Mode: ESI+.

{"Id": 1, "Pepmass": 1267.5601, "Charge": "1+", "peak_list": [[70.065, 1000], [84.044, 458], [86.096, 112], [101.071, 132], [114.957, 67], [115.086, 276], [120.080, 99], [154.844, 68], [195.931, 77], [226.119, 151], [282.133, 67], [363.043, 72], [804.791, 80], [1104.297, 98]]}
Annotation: By mass alone: 120.080 C8H10N+, 115.086 C5H11N2O+, 101.071 C4H9N2O+, 86.096 C5H12N+, 84.044 C4H6NO+, 70.065 C4H8N+. No formula scored well. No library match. Retention 4.9 min.

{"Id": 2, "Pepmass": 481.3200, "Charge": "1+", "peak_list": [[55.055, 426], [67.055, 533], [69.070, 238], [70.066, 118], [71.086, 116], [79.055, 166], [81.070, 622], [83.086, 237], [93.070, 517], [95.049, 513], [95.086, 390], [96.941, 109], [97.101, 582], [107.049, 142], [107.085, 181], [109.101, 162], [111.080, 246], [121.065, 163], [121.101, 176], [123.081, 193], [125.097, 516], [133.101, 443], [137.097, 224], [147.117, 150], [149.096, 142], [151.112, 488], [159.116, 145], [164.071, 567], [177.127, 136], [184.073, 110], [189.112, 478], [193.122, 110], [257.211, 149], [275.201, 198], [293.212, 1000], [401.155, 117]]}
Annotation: By mass alone: 159.116 C12H15+, 151.112 C10H15O+, 149.096 C10H13O+, 147.117 C11H15+, 137.097 C9H13O+, 133.101 C10H13+, 125.097 C8H13O+, 123.081 C8H11O+, 121.101 C9H13+, 121.065 C8H9O+, 111.080 C7H11O+, 109.101 C8H13+, 107.085 C8H11+, 107.049 C7H7O+, 97.101 C7H13+, 95.086 C7H11+, 95.049 C6H7O+, 93.070 C7H9+, 83.086 C6H11+, 81.070 C6H9+, 79.055 C6H7+, 71.086 C5H11+, 67.055 C5H7+. No formula scored well. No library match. Retention 4.9 min.

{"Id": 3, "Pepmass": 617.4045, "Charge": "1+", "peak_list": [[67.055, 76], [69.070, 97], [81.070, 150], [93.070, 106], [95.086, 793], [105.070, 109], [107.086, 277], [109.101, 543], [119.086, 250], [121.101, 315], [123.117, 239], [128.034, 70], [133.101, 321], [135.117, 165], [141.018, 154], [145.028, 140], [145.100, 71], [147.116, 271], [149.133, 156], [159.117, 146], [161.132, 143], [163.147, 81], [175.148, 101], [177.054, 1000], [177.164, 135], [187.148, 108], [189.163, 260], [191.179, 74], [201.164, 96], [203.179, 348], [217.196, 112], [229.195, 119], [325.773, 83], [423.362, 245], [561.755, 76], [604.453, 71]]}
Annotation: Formula candidates: C36H57O8+ (score 0.81, explains 100%). Top candidate: [M+H]+ of C36H56O8. Assuming C36H57O8+: fragments: 423.362 C30H47O+, 229.195 C17H25+, 217.196 C16H25+, 203.179 C15H23+, 201.164 C15H21+, 191.179 C14H23+, 189.163 C14H21+, 187.148 C14H19+, 177.164 C13H21+, 177.054 C10H9O3+, 175.148 C13H19+, 163.147 C12H19+, 161.132 C12H17+, 159.117 C12H15+, 149.133 C11H17+, 147.116 C11H15+, 145.100 C11H13+, 145.028 C9H5O2+, 141.018 C6H5O4+, 135.117 C10H15+, 133.101 C10H13+, 123.117 C9H15+, 121.101 C9H13+, 119.086 C9H11+, 109.101 C8H13+, 107.086 C8H11+, 105.070 C8H9+, 95.086 C7H11+, 93.070 C7H9+, 81.070 C6H9+, 69.070 C5H9+, 67.055 C5H7+. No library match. Retention 4.9 min.

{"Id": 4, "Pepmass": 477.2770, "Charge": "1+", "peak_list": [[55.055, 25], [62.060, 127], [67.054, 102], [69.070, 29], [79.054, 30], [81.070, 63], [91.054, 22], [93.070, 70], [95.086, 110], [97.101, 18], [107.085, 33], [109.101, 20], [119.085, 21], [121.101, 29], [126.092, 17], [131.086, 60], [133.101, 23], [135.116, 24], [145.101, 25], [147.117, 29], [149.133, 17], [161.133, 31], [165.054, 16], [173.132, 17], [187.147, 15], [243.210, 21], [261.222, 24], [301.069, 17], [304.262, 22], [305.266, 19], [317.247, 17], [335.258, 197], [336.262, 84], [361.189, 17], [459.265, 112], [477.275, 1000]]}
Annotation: By mass alone: 173.132 C13H17+, 161.133 C12H17+, 149.133 C11H17+, 147.117 C11H15+, 145.101 C11H13+, 135.116 C10H15+, 133.101 C10H13+, 131.086 C10H11+, 126.092 C7H12NO+, 121.101 C9H13+, 119.085 C9H11+, 109.101 C8H13+, 107.085 C8H11+, 97.101 C7H13+, 95.086 C7H11+, 93.070 C7H9+, 91.054 C7H7+, 81.070 C6H9+, 79.054 C6H7+, 69.070 C5H9+, 67.054 C5H7+, 62.060 C2H8NO+, 55.055 C4H7+. No formula scored well. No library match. Retention 5.0 min.

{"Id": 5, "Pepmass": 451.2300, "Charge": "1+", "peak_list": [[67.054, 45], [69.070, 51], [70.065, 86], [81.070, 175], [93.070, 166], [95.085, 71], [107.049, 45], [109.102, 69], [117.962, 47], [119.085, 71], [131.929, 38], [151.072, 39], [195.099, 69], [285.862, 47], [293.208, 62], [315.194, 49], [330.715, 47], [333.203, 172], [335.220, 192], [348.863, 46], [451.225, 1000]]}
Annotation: By mass alone: 119.085 C9H11+, 109.102 C8H13+, 107.049 C7H7O+, 95.085 C7H11+, 93.070 C7H9+, 81.070 C6H9+, 70.065 C4H8N+, 69.070 C5H9+, 67.054 C5H7+. No formula scored well. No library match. Retention 5.0 min.

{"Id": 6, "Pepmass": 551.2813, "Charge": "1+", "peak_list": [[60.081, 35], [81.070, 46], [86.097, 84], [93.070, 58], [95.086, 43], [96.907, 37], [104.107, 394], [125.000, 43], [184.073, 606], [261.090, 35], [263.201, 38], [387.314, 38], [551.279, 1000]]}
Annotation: By mass alone: 104.107 C5H14NO+, 95.086 C7H11+, 93.070 C7H9+, 86.097 C5H12N+, 81.070 C6H9+, 60.081 C3H10N+. No formula scored well. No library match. Retention 5.1 min.

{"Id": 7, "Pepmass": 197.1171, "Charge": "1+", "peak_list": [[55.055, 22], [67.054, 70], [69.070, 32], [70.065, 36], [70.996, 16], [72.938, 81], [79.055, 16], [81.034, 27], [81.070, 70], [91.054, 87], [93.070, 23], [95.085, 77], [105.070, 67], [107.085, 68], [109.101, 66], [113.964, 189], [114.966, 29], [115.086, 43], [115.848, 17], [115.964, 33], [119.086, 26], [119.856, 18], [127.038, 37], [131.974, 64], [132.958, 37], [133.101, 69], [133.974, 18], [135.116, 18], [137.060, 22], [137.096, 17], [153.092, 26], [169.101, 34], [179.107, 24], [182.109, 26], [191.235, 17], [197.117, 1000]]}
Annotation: Losses from the precursor: H2O to 179.107, CH2O2 + H2O to 133.101. By mass alone: 137.060 C8H9O2+, 135.116 C10H15+, 133.101 C10H13+, 119.086 C9H11+, 109.101 C8H13+, 107.085 C8H11+, 105.070 C8H9+, 95.085 C7H11+, 93.070 C7H9+, 91.054 C7H7+, 81.070 C6H9+, 81.034 C5H5O+, 79.055 C6H7+, 69.070 C5H9+, 67.054 C5H7+, 55.055 C4H7+. No formula scored well. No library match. Retention 5.1 min.

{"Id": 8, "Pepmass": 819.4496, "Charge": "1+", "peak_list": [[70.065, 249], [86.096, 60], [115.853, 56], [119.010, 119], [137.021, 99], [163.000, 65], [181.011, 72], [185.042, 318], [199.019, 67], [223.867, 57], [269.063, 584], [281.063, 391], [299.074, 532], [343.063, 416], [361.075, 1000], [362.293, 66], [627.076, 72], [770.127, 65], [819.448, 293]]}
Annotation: By mass alone: 86.096 C5H12N+, 70.065 C4H8N+. No formula scored well. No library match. Retention 5.1 min.

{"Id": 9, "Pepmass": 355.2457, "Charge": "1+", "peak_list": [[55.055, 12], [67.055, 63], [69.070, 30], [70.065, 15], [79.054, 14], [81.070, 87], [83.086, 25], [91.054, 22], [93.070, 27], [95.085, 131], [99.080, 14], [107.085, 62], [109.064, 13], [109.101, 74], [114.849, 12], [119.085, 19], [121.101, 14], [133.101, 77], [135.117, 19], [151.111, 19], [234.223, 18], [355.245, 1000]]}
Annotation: By mass alone: 135.117 C10H15+, 133.101 C10H13+, 121.101 C9H13+, 119.085 C9H11+, 109.101 C8H13+, 107.085 C8H11+, 99.080 C6H11O+, 95.085 C7H11+, 93.070 C7H9+, 91.054 C7H7+, 83.086 C6H11+, 81.070 C6H9+, 79.054 C6H7+, 70.065 C4H8N+, 69.070 C5H9+, 67.055 C5H7+. No formula scored well. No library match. Retention 5.2 min.

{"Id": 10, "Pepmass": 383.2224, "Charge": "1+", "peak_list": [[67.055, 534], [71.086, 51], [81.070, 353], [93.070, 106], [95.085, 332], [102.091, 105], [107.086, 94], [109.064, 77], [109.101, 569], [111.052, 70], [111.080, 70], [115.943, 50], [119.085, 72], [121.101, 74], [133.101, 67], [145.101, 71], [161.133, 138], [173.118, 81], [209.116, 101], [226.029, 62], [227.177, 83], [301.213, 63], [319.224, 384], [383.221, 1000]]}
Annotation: By mass alone: 173.118 C9H17O3+, 161.133 C12H17+, 145.101 C11H13+, 133.101 C10H13+, 121.101 C9H13+, 119.085 C9H11+, 109.101 C8H13+, 107.086 C8H11+, 102.091 C5H12NO+, 95.085 C7H11+, 93.070 C7H9+, 81.070 C6H9+, 71.086 C5H11+, 67.055 C5H7+. No formula scored well. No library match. Retention 5.3 min.

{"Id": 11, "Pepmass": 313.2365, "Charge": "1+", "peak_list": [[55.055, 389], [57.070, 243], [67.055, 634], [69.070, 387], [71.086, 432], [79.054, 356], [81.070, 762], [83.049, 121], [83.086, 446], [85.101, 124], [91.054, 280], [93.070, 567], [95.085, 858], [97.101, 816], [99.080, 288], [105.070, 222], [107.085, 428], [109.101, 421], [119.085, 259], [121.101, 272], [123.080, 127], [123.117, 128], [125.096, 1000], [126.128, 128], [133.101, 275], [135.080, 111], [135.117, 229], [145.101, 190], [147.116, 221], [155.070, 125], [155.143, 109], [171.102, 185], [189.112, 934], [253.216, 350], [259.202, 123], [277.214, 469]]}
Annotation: C18H33O4+; most likely C18H32O4 as [M+H]+. No structure assigned. (p = 0.73). Retention 5.4 min.
Peak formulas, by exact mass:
  m/z 55.055 C4H7+
  m/z 57.070 C4H9+
  m/z 67.055 C5H7+
  m/z 69.070 C5H9+
  m/z 71.086 C5H11+
  m/z 79.054 C6H7+
  m/z 81.070 C6H9+
  m/z 83.049 C5H7O+
  m/z 83.086 C6H11+
  m/z 85.101 C6H13+
  m/z 91.054 C7H7+
  m/z 93.070 C7H9+
  m/z 95.085 C7H11+
  m/z 97.101 C7H13+
  m/z 99.080 C6H11O+
  m/z 105.070 C8H9+
  m/z 107.085 C8H11+
  m/z 109.101 C8H13+
  m/z 119.085 C9H11+ (loss of C9H22O4)
  m/z 121.101 C9H13+ (loss of C9H20O4)
  m/z 123.080 C8H11O+ (loss of C10H22O3)
  m/z 123.117 C9H15+ (loss of C9H18O4)
  m/z 125.096 C8H13O+ (loss of C10H20O3)
  m/z 133.101 C10H13+ (loss of C8H20O4)
  m/z 135.080 C9H11O+ (loss of C9H22O3)
  m/z 135.117 C10H15+ (loss of C8H18O4)
  m/z 145.101 C11H13+ (loss of C7H20O4)
  m/z 147.116 C11H15+ (loss of C7H18O4)
  m/z 155.070 C8H11O3+ (loss of C10H22O)
  m/z 155.143 C10H19O+ (loss of C8H14O3)
  m/z 171.102 C9H15O3+ (loss of C9H18O)
  m/z 189.112 C9H17O4+ (loss of C9H16)
  m/z 253.216 C16H29O2+ (loss of C2H4O2)

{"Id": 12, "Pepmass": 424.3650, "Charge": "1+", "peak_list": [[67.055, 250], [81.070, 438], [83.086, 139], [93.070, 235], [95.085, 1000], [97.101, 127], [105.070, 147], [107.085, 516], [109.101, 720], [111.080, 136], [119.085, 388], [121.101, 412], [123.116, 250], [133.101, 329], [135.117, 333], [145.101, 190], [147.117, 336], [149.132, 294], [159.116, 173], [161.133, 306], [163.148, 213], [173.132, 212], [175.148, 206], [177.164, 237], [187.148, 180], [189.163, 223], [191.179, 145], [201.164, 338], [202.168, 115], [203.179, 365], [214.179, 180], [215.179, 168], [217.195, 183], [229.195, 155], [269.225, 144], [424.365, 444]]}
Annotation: By mass alone: 173.132 C13H17+, 163.148 C12H19+, 161.133 C12H17+, 159.116 C12H15+, 149.132 C11H17+, 147.117 C11H15+, 145.101 C11H13+, 135.117 C10H15+, 133.101 C10H13+, 123.116 C9H15+, 121.101 C9H13+, 119.085 C9H11+, 111.080 C7H11O+, 109.101 C8H13+, 107.085 C8H11+, 105.070 C8H9+, 97.101 C7H13+, 95.085 C7H11+, 93.070 C7H9+, 83.086 C6H11+, 81.070 C6H9+, 67.055 C5H7+. No formula scored well. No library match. Retention 5.4 min.

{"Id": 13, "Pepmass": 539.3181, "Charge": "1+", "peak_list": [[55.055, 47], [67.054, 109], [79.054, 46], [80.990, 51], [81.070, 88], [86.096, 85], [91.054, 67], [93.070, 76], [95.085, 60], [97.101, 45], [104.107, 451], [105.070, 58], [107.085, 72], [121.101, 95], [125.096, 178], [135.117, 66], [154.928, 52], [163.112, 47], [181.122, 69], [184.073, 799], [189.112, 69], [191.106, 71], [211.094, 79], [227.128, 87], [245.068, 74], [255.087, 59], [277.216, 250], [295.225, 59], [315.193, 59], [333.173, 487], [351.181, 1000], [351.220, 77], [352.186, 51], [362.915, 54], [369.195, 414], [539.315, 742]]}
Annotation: By mass alone: 135.117 C10H15+, 125.096 C8H13O+, 121.101 C9H13+, 107.085 C8H11+, 105.070 C8H9+, 104.107 C5H14NO+, 95.085 C7H11+, 93.070 C7H9+, 91.054 C7H7+, 86.096 C5H12N+, 81.070 C6H9+, 67.054 C5H7+. No formula scored well. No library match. Retention 5.5 min.

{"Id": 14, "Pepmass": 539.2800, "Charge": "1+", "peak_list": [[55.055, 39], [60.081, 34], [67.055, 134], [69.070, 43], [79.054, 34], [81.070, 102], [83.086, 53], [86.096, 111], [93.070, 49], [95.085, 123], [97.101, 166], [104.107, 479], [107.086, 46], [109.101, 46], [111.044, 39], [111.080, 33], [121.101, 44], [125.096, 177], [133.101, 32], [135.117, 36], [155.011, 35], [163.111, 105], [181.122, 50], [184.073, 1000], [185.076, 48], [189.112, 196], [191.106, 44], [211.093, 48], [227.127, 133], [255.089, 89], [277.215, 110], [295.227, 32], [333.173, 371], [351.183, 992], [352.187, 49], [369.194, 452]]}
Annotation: By mass alone: 163.111 C11H15O+, 125.096 C8H13O+, 104.107 C5H14NO+, 97.101 C7H13+, 95.085 C7H11+, 86.096 C5H12N+, 83.086 C6H11+, 81.070 C6H9+, 67.055 C5H7+. No formula scored well. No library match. Retention 5.5 min.

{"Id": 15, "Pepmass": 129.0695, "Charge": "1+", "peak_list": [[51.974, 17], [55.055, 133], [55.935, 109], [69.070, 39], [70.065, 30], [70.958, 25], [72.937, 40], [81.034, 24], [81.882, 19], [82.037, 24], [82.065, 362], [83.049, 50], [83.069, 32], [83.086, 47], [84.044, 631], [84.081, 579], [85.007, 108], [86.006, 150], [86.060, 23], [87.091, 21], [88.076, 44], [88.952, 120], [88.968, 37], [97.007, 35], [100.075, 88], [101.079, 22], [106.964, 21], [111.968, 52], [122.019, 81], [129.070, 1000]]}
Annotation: By mass alone: 55.055 C4H7+. No formula scored well. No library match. Retention 5.5 min.

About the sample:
Source given for the study: C57BL/6N
MS platform: Q Exactive
This injection: material: control food; extract: methanol-water (1:1); method: C18 reverse phase, positive mode, Q Exactive; time: surgery; latitude and longitude as deposited: 42.06 N, 87.67 W
Data set: ONR Primary - Stool
